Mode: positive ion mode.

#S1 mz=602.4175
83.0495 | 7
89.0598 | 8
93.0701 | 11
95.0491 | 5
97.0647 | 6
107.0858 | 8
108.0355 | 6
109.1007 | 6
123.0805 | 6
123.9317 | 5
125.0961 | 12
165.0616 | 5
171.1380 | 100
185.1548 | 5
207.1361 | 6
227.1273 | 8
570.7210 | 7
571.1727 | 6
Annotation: Fragments with one fitting formula: 171.1380 C10H19O2+, 125.0961 C8H13O+, 123.0805 C8H11O+, 109.1007 C8H13+, 107.0858 C8H11+, 97.0647 C6H9O+, 95.0491 C6H7O+, 93.0701 C7H9+, 89.0598 C4H9O2+, 83.0495 C5H7O+. It comes off at 5.0 min.

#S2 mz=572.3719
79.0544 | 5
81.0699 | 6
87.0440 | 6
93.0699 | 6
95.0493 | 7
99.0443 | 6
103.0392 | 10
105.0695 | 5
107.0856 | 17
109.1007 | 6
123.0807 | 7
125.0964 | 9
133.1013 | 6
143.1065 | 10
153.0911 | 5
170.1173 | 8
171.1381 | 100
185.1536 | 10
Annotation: Tentative formulas, best first: C30H55NO7P+, score 0.52; C37H50NO4+, score 0.20. If right, neutral C30H54NO7P, [M+H]+. Assuming C30H55NO7P+: fragment formulas: 185.1536 C11H21O2+, 171.1381 C10H19O2+, 170.1173 C9H16NO2+, 153.0911 C9H13O2+, 143.1065 C8H15O2+, 133.1013 C10H13+, 125.0964 C8H13O+, 123.0807 C8H11O+, 109.1007 C8H13+, 107.0856 C8H11+, 105.0695 C8H9+, 103.0392 C4H7O3+, 99.0443 C5H7O2+, 95.0493 C6H7O+, 93.0699 C7H9+, 87.0440 C4H7O2+, 81.0699 C6H9+, 79.0544 C6H7+. It comes off at 5.0 min.

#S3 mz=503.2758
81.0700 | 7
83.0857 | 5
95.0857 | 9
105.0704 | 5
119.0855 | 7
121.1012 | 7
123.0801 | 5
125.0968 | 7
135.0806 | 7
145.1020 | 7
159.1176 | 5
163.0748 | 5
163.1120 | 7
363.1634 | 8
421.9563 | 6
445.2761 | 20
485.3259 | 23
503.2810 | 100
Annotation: Fragments with one fitting formula: 163.1120 C11H15O+, 159.1176 C12H15+, 135.0806 C9H11O+, 125.0968 C8H13O+, 121.1012 C9H13+, 119.0855 C9H11+, 105.0704 C8H9+, 95.0857 C7H11+, 83.0857 C6H11+, 81.0700 C6H9+. It comes off at 5.3 min.

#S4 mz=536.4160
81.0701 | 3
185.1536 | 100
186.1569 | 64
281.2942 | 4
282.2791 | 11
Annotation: Tentative composition C28H58NO8+. It comes off at 7.8 min.
Peak formulas, by exact mass: 282.2791 C18H36NO+ | 185.1536 C11H21O2+
Ranked candidates for C28H54O8 [M+NH4]+: 0.10 CCCCCCCCC(=O)OCCOCCOCCOCCOCCOC(=O)CCCCCCCC | 0.90 other

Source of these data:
Organism listed for the study: Homo sapiens
Instrument: Q Exactive
Run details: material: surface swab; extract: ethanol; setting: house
Title: Homechem LCMS data
